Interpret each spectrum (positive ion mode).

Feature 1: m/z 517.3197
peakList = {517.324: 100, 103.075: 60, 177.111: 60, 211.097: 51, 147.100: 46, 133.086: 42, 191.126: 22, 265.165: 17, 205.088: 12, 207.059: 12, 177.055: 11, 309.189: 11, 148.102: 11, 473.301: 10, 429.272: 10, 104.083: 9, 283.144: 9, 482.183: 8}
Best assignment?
Ion formula probably C23H49O12+. Class: Organooxygen compounds. RT 183 s.
Assigned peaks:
m/z 517.324 C23H49O12+ precursor
m/z 309.189 C14H29O7+
m/z 265.165 C12H25O6+
m/z 211.097 C11H15O4+
m/z 191.126 C9H19O4+
m/z 177.111 C8H17O4+
m/z 177.055 C10H9O3+
m/z 133.086 C6H13O3+
m/z 103.075 C5H11O2+
Chance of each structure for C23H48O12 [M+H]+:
COCCOCCOCCOCCOCCOCCOCCOCCOCCOCCOCCO 38%
OCCCOCCOCCOCCOCCOCCOCCOCCOCCOCCOCCO 5%
not listed 57%

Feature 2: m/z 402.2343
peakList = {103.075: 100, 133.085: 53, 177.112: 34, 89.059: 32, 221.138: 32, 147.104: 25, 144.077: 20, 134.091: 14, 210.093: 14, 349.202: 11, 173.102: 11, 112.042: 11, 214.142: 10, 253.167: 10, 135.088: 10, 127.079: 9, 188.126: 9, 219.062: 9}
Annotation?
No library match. No formula scored well. Fragments with one fitting formula: 173.102 C6H13N4O2+, 89.059 C4H9O2+. Often a marker: 89.059 (polyethylene glycol unit); isomers are possible. RT 205 s.

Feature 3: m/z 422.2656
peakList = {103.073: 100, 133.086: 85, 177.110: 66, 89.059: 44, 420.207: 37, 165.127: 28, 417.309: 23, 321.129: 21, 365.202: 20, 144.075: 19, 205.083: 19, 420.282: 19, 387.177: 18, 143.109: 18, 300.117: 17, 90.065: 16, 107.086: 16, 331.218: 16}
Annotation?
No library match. Tentative formulas, best first: C22H36N3O5+, score 0.09. Fragments with one fitting formula: 107.086 C8H11+, 89.059 C4H9O2+. Often a marker: 89.059 (polyethylene glycol unit); isomers are possible. RT 209 s.

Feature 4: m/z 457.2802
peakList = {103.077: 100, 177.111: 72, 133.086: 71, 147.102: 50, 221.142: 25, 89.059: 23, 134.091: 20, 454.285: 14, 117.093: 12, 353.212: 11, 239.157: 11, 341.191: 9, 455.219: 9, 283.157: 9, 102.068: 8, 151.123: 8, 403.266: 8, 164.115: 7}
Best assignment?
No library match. No formula scored well. Fragments with one fitting formula: 151.123 C9H15N2+, 89.059 C4H9O2+. Often a marker: 89.059 (polyethylene glycol unit); isomers are possible. RT 214 s.

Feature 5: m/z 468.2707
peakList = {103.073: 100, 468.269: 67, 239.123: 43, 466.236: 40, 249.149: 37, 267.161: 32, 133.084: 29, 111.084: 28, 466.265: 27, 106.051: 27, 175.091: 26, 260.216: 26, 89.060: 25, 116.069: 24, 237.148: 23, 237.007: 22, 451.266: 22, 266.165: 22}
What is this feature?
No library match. No formula scored well. Fragments with one fitting formula: 116.069 C5H10NO2+, 89.060 C4H9O2+. Often a marker: 89.060 (polyethylene glycol unit); isomers are possible. RT 215 s.

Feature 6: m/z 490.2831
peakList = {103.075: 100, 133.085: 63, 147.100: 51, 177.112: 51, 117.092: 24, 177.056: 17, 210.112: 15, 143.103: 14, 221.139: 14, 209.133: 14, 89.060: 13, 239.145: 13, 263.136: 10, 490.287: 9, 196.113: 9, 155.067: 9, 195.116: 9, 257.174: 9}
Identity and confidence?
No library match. Tentative formulas, best first: C24H44NO7S+, score 0.26. Fragments with one fitting formula: 117.092 C6H13O2+, 89.060 C4H9O2+. RT 216 s.

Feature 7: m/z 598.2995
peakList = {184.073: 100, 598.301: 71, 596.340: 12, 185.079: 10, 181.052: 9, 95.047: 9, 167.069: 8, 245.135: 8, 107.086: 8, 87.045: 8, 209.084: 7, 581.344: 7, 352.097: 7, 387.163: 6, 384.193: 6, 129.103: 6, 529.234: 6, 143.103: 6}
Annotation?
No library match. No formula scored well. Fragments with one fitting formula: 129.103 C6H13N2O+, 107.086 C8H11+, 87.045 C4H7O2+. RT 219 s.

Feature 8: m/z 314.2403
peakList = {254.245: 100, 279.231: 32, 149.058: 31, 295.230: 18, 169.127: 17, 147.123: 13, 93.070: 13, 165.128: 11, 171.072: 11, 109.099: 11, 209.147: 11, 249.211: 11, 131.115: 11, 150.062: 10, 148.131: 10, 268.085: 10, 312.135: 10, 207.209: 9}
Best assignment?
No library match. No formula scored well. Fragments with one fitting formula: 93.070 C7H9+. RT 313 s.

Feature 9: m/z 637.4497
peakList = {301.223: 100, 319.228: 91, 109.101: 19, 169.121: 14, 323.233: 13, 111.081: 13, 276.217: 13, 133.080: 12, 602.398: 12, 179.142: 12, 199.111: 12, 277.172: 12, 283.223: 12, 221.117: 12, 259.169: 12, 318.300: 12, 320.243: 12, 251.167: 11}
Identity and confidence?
The ion at 319.228 would be the monomer if this is a proton-bound dimer. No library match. No formula scored well. Fragments with one fitting formula: 111.081 C7H11O+, 109.101 C8H13+. RT 324 s.

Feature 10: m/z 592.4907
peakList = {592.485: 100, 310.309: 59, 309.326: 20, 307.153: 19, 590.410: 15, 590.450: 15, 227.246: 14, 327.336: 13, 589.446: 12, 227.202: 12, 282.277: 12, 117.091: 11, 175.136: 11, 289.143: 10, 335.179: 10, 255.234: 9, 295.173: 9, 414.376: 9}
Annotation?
Ion formula probably C34H67NNaO5+. Another ion of the same compound would help confirm this. RT 520 s.

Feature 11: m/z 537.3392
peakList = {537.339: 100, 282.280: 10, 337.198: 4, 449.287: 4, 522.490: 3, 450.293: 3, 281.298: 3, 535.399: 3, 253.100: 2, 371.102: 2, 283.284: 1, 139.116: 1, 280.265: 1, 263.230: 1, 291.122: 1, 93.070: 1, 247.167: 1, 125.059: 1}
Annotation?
Composition C28H50NaO8+; not identified further. Another ion of the same compound would help confirm this. RT 522 s.

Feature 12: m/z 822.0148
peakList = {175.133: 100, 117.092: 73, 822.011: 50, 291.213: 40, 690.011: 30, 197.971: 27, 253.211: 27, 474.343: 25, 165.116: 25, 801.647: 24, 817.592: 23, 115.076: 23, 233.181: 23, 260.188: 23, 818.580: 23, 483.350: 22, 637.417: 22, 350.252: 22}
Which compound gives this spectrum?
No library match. No formula scored well. Fragments with one fitting formula: 117.092 C6H13O2+, 115.076 C6H11O2+. RT 556 s.

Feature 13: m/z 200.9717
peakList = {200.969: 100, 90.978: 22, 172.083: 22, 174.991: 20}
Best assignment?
Ion formula probably C9H3ClNaO2+. RT 594 s.

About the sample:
Organism: Homo sapiens
Mass spectrometer: maXis
Preparation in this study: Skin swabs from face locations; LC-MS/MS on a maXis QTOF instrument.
Sample metadata: material: facial skin swab; time: day 1, 8 hours after first use; treatment: Colgate facial cleanser
Project: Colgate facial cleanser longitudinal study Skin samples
Tags: Facial cleanser, skin, temporal
Accession: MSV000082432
